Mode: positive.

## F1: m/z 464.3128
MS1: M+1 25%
464.3152 100 C23H47NO6P+ precursor
292.3011 8 C20H38N+
98.9845 20 H4O4P+
95.0859 6 C7H11+
84.0810 12 C5H10N+
82.0653 7 C5H8N+
81.0702 9 C6H9+
79.0544 5 C6H7+
70.0654 5 C4H8N+
69.0701 5 C5H9+
68.0498 5 C4H6N+
67.0546 15 C5H7+
56.0500 8 C3H6N+
55.0548 17 C4H7+
Result: A weak lead: LPE O-18:2, C23H46NO6P, [M+H]+. RT 471 s. CE 53.

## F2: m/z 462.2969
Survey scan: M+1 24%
462.2994 100 C23H45NO6P+ precursor
121.0798 5
98.9844 23 H4O4P+
91.9523 9
91.0542 9 C7H7+
84.0811 6 C5H10N+
84.0414 4
81.0701 15 C6H9+
79.0545 13 C6H7+
69.0702 5 C5H9+
67.0545 32 C5H7+
56.0499 10 C3H6N+
55.0548 17 C4H7+
53.0391 6 C4H5+
Result: A weak lead: LPE 18:1, C23H46NO7P, [M+H-H2O]+. Another ion of the same compound would help confirm this. RT 475 s. CE 53.

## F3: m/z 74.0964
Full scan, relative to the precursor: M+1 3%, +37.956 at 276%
74.0967 100 C4H12N+ precursor
59.0734 10
58.0657 13 C3H8N+ (CH4 lost)
57.0704 7 C4H9+ (NH3 lost)
50.9710 2
Result: Ion formula C4H12N+; adduct and structure open. Likely class: Organonitrogen compounds. RT 471 s. CE 53.
Possible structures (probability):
  Tetramethylammonium, C[N+](C)(C)C as [M]+, p=30%
  N,N-Dimethylethylamine, CCN(C)C as [M+H]+, p=9%
  none of these, p=61%

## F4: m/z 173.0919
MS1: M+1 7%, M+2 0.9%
173.0925 23 C7H13N2O3+ precursor
156.0660 54 C7H10NO3+ (NH3 lost)
132.1028 15
128.0710 41 C6H10NO2+ (CH3NO lost)
127.0871 22 C6H11N2O+ (CH2O2 lost)
114.0553 52 C5H8NO2+ (C2H5NO lost)
110.0604 15 C6H8NO+ (CH5NO2 lost)
87.0557 29 C3H7N2O+ (C4H6O2 lost)
86.0968 63 C5H12N+ (C2HNO3 lost)
84.0811 47 C5H10N+ (C2H3NO3 lost)
70.0655 83 C4H8N+
68.0499 32 C4H6N+
59.0496 100 C3H7O+
58.0656 55 C3H8N+
Result: Tentatively prop-2-enyl (2S)-2,4-diamino-4-oxobutanoate, C=CCOC(=O)C(N)CC(N)=O (C7H12N2O3, [M+H]+). RT 465 s. CE 53.
Possible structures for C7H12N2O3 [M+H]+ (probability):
  prop-2-enyl (2S)-2,4-diamino-4-oxobutanoate, C=CCOC(=O)C(N)CC(N)=O, p=54%
  4-amino-4-oxo-2-(prop-2-enylamino)butanoic acid, C=CCNC(CC(N)=O)C(=O)O, p=4%
  none of these, p=42%

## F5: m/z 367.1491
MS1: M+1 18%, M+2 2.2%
367.1499 34 C17H23N2O7+ precursor
188.0716 32 C11H10NO2+
170.0603 13 C11H8NO+
146.0603 40 C9H8NO+
144.0809 24 C10H10N+
143.0736 28 C10H9N+•
142.0656 13 C10H8N+
132.0812 30 C9H10N+
130.0658 52 C9H8N+
118.0656 100 C8H8N+
117.0578 37 C8H7N+•
115.0548 49 C9H7+
91.0545 44 C7H7+
85.0285 13 C4H5O2+
Result: [M+H]+ of C17H22N2O7; a weak lead is 1-beta-D-Glucopyranosyl-L-tryptophan, NC(Cc1cn(C2OC(CO)C(O)C(O)C2O)c2ccccc12)C(=O)O or something close to it. RT 469 s. CE 53.
Possible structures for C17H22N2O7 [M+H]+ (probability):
  1-beta-D-Glucopyranosyl-L-tryptophan, NC(Cc1cn(C2OC(CO)C(O)C(O)C2O)c2ccccc12)C(=O)O, p=19%
  Tryptophan 2-C-mannoside, NC(Cc1c(C2OC(CO)C(O)C(O)C2O)[nH]c2ccccc12)C(=O)O, p=7%
  NC(Cc1c[nH]c2ccccc12)C(=O)OC1C(O)OC(CO)C(O)C1O, p=3%
  none of these, p=71%

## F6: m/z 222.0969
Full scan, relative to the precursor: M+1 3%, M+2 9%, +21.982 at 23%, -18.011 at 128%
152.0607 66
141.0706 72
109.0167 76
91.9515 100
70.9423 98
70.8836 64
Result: Ion formula probably C8H16NO6+. A better scan would help confirm this. Much of the strong signal is not assigned to this ion. RT 462 s. CE 53.

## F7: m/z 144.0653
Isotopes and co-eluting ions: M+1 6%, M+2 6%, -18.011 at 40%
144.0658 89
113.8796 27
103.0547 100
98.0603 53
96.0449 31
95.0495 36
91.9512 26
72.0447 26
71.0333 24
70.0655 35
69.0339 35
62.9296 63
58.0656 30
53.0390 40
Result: Ion formula probably C6H10NO3+. RT 465 s. CE 53.

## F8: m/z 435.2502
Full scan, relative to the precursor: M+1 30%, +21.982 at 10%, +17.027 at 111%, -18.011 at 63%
403.7747 11
263.2356 14
234.8981 10
158.0865 10
109.1016 11 C8H13+
98.9845 100 H4O4P+
95.0862 18 C7H11+
91.9533 11
91.9485 15
81.0702 33 C6H9+
79.0545 14 C6H7+
67.0545 32 C5H7+
55.0548 27 C4H7+
Result: Ion formula probably C21H40O7P+. Another ion of the same compound would help confirm this. RT 459 s. CE 53.

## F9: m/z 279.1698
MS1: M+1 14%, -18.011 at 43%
279.1711 10 C15H23N2O3+ precursor
206.9708 10
194.2076 10
166.0878 10 C9H12NO2+
125.0160 25
120.0813 29 C8H10N+
103.0548 11 C8H7+
97.0860 10
91.9490 15
86.0968 100 C5H12N+
70.9897 9
Result: [M+H]+ of C15H22N2O3; probably H-Ile-Phe, CCC(C)C(N)C(=O)NC(Cc1ccccc1)C(=O)O or a near isomer. Likely class: Carboxylic acids and derivatives. RT 459 s. CE 53.
Possible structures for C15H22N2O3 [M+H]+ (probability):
  H-Ile-Phe, CCC(C)C(N)C(=O)NC(Cc1ccccc1)C(=O)O, p=34%
  H-Leu-Phe-OH, CC(C)CC(N)C(=O)NC(Cc1ccccc1)C(=O)O, p=22%
  none of these, p=44%

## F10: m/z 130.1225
130.1231 100 C7H16NO+ precursor
113.9638 6
112.1127 19 C7H14N+ (H2O lost)
88.0394 4
87.0044 8
86.0966 5 C5H12N+ (C2H4O lost)
84.0810 49 C5H10N+ tetrahydropyridinium (piperidine type)
74.0966 5 C4H12N+ (C3H4O lost)
72.9374 4
71.9401 4
69.0701 6 C5H9+ (C2H7NO lost)
57.0703 9 C4H9+ (C3H7NO lost)
56.0499 10 C3H6N+ (C4H10O lost)
55.0546 5 C4H7+ (C3H9NO lost)
Result: [M+H]+ of C7H15NO, probably OCCN1CCCCC1. Likely class: Piperidines. The spectrum may be mixed. RT 468 s. CE 53.
Possible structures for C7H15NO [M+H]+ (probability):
  OCCN1CCCCC1, p=75%
  none of these, p=25%

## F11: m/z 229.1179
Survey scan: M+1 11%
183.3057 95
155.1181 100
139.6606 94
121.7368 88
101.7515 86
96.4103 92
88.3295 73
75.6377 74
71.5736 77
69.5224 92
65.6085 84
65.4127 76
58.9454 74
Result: Ion formula probably C10H17N2O4+. A better scan would help confirm this. Much of the strong signal is not assigned to this ion. RT 455 s. CE 53.

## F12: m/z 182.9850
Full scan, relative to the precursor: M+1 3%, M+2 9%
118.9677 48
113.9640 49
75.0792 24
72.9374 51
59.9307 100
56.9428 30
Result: Likely inorganic or metal-containing ion. RT 462 s. CE 53.

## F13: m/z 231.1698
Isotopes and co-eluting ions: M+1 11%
231.1708 11 C11H23N2O3+ precursor
91.9512 14
86.0967 100 C5H12N+
72.0811 67 C4H10N+
69.0703 23 C5H9+
66.8901 8
57.0578 15
55.0546 24 C4H7+
Result: [M+H]+ of C11H22N2O3; a weak lead is Valylleucine, CC(C)CC(NC(=O)C(N)C(C)C)C(=O)O or something close to it. Likely class: Carboxylic acids and derivatives. RT 468 s. CE 53.
Possible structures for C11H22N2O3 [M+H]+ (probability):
  Valylleucine, CC(C)CC(NC(=O)C(N)C(C)C)C(=O)O, p=56%
  ValylIsoleucine, CCC(C)C(NC(=O)C(N)C(C)C)C(=O)O, p=4%
  none of these, p=40%

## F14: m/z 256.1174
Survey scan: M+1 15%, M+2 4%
256.1187 18 C12H18NO5+ precursor
167.8311 4
117.1032 4
102.9098 4
100.9007 5
95.0130 27 C5H3O2+
85.0287 100 C4H5O2+
74.0235 4
65.9912 4
60.0813 10 C3H10N+
57.0340 5 C3H5O+
Result: Tentatively 2-furoylcarnitine, C[N+](C)(C)CC(CC(=O)[O-])OC(=O)c1ccco1 (C12H17NO5, [M+H]+). RT 465 s. CE 53.
Possible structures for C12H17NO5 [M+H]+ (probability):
  2-furoylcarnitine, C[N+](C)(C)CC(CC(=O)[O-])OC(=O)c1ccco1, p=59%
  none of these, p=41%

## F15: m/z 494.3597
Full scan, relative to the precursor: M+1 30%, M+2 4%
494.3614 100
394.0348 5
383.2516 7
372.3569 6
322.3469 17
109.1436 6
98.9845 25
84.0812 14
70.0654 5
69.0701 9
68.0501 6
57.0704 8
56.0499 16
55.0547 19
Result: Formula candidates: C25H53NO6P+ (score 0.87, explains 73%); C30H49NNaO3+ (score 0.10, explains 73%). If right, neutral C25H52NO6P, [M+H]+. Assuming C25H53NO6P+: peaks explained: 322.3469 C22H44N+, 98.9845 H4O4P+, 84.0812 C5H10N+, 70.0654 C4H8N+, 69.0701 C5H9+, 68.0501 C4H6N+, 57.0704 C4H9+, 56.0499 C3H6N+, 55.0547 C4H7+. RT 468 s. CE 53.

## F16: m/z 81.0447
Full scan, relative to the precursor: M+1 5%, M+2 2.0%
81.0449 43 C4H5N2+ precursor
54.0344 100 C3H4N+ (HCN lost)
53.9980 16
Result: Likely formula C4H4N2 ([M+H]+, ion C4H5N2+). RT 474 s. CE 53.
Possible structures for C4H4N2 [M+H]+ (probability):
  Pyrimidine, c1cncnc1, p=29%
  Pyridazine, c1ccnnc1, p=7%
  Pyrazine, c1cnccn1, p=7%
  none of these, p=57%

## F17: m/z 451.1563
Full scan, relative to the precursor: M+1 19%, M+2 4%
226.0828 13 C9H12N3O4+
190.0611 4
147.0556 7 C8H7N2O+
112.0508 100 C4H6N3O+
95.0243 42 C4H3N2O+
94.0404 7 C4H4N3+
81.0452 3
69.0451 12 C3H5N2+
68.0347 2
67.0294 5 C3H3N2+
52.0186 4 C3H2N+
51.9358 2
Result: Ion formula probably C18H23N6O8+. RT 472 s. CE 53.
Possible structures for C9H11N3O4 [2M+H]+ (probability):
  Ancitabine, N=c1ccn2c(n1)OC1C(O)C(CO)OC12, p=30%
  3'-deoxy-3',4'-didehydro-cytidine, Nc1ccn(C2OC(CO)=CC2O)c(=O)n1, p=18%
  Nc1ccn(C2C=C(O)C(CO)O2)c(=O)n1, p=10%
  none of these, p=42%

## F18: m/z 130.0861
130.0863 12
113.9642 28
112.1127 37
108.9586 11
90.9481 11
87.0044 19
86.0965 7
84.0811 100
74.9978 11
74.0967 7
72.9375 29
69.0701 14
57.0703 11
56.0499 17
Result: Ion formula C6H12NO2+; adduct and structure open. The spectrum may be mixed. RT 469 s. CE 53.

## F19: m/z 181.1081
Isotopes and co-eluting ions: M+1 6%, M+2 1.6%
181.1091 43 C8H13N4O+ precursor
139.9885 5
139.0982 11 C6H11N4+ (C2H2O lost)
127.0121 4
122.0715 20 C6H8N3+ (C2H5NO lost)
116.9724 13
98.9847 4
91.9502 2
81.0450 100 C4H5N2+
60.0455 2
57.9353 21
56.9428 2
54.0343 19 C3H4N+
Result: Tentatively N-[(4-amino-2-methylpyrimidin-5-yl)methyl]acetamide, CC(=O)NCc1cnc(C)nc1N (C8H12N4O, [M+H]+). RT 468 s. CE 53.
Possible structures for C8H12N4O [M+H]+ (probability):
  N-[(4-amino-2-methylpyrimidin-5-yl)methyl]acetamide, CC(=O)NCc1cnc(C)nc1N, p=68%
  none of these, p=32%

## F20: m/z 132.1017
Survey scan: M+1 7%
91.0550 2
89.0548 2
86.0967 100 C5H12N+ (CH2O2 lost)
72.0809 2
72.0456 2
69.0701 7 C5H9+ (CH5NO2 lost)
57.0578 2
56.0503 1
55.0546 2
Result: [M+H]+ of C6H13NO2; a weak lead is Isoleucine, CCC(C)C(N)C(=O)O or something close to it. Likely class: Carboxylic acids and derivatives. RT 478 s. CE 53.
Possible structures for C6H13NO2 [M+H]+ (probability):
  Isoleucine, CCC(C)C(N)C(=O)O, p=26%
  Leucine, CC(C)CC(N)C(=O)O, p=9%
  Norleucine, CCCCC(N)C(=O)O, p=3%
  none of these, p=62%

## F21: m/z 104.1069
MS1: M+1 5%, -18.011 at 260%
104.1074 100 C5H14NO+ precursor
72.9698 1
60.0813 36 C3H10N+ (C2H4O lost)
59.0734 3
58.0656 12 C3H8N+ (C2H6O lost)
53.9427 1
Result: [M]+ of C5H14NO; a weak lead is Choline, C[N+](C)(C)CCO or something close to it. Likely class: Organonitrogen compounds. RT 461 s. CE 53.
Possible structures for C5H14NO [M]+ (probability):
  Choline, C[N+](C)(C)CCO, p=47%
  none of these, p=53%

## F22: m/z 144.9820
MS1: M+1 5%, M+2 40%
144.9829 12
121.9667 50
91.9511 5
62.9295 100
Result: Likely inorganic or metal-containing ion. A better scan would help confirm this. RT 462 s. CE 53.

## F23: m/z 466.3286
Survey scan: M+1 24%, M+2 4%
466.3306 100 C23H49NO6P+ precursor
312.3261 6 C20H42NO+
294.3164 20 C20H40N+
98.9845 23 H4O4P+
84.0811 17 C5H10N+
82.0655 6 C5H8N+
70.0655 4 C4H8N+
69.0704 5 C5H9+
68.0499 4 C4H6N+
67.0546 5 C5H7+
58.0657 5 C3H8N+
57.0704 7 C4H9+
56.0500 10 C3H6N+
55.0548 13 C4H7+
Result: Likely the lipid LPE O-18:1 (C23H48NO6P, [M+H]+). RT 471 s. CE 53.

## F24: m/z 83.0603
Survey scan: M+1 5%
74.0967 27
56.5117 18
56.0500 100 C3H6N+ (HCN lost)
Result: Likely formula C4H6N2 ([M+H]+, ion C4H7N2+). RT 461 s. CE 53.
Possible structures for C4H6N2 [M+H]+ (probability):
  Fomepizole, Cc1cn[nH]c1, p=21%
  4-methylimidazole, Cc1cnc[nH]1, p=7%
  none of these, p=72%

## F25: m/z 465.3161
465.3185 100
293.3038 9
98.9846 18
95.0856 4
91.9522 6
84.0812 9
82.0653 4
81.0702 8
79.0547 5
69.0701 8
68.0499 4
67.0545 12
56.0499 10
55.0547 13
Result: Unknown. RT 472 s. CE 53.

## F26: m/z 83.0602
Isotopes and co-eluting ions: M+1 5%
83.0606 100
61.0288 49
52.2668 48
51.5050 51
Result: Ion formula C4H7N2+; adduct and structure open. A better scan would help confirm this. Much of the strong signal is not assigned to this ion. RT 458 s. CE 53.

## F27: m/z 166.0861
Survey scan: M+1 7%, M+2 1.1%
125.0157 46
120.0812 100 C8H10N+ (CH2O2 lost)
105.0452 6
103.0546 64 C8H7+ (CH5NO2 lost)
98.9999 11
95.0495 15 C6H7O+ (C3H5NO lost)
93.0704 10 C7H9+ (C2H3NO2 lost)
91.9496 5
91.0546 17 C7H7+ (C2H5NO2 lost)
90.0467 6
89.0389 18 C7H5+ (C2H7NO2 lost)
84.0808 4 C5H10N+ (C4H2O2 lost)
79.0545 7 C6H7+ (C3H5NO2 lost)
63.0233 3
Result: [M+H]+ of C9H11NO2; probably Phenylalanine, NC(Cc1ccccc1)C(=O)O or a near isomer. RT 465 s. CE 53.
Possible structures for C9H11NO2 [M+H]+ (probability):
  Phenylalanine, NC(Cc1ccccc1)C(=O)O, p=46%
  none of these, p=54%

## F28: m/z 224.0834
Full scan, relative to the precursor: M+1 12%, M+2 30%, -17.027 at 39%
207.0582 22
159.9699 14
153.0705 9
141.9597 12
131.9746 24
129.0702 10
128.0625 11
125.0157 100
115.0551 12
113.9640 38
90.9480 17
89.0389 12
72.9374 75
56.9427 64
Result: Ion formula C12H15ClNO+; adduct and structure open. Much of the strong signal is not assigned to this ion. RT 458 s. CE 53.

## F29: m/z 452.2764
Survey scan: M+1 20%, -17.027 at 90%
260.0980 22
98.9844 100 H4O4P+
89.9386 21
85.0052 25 H6O3P+
81.0701 29 C6H9+
67.0543 26 C5H7+
60.0711 21
55.0548 37 C4H7+
Result: Ion formula probably C21H43NO7P+. RT 459 s. CE 53.

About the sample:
Sample origin: Rattus norvegicus
Mass spectrometer: Thermo Q Exactive Orbitrap
Treatment: vehicle (saline)
Health: control (group housed)
Material: serum
Time: 3 weeks treatment
Sample: chromatography: HILIC; SeQuant ZIC-HILIC (150 x 2.1mm,5um); group: Control
Dataset: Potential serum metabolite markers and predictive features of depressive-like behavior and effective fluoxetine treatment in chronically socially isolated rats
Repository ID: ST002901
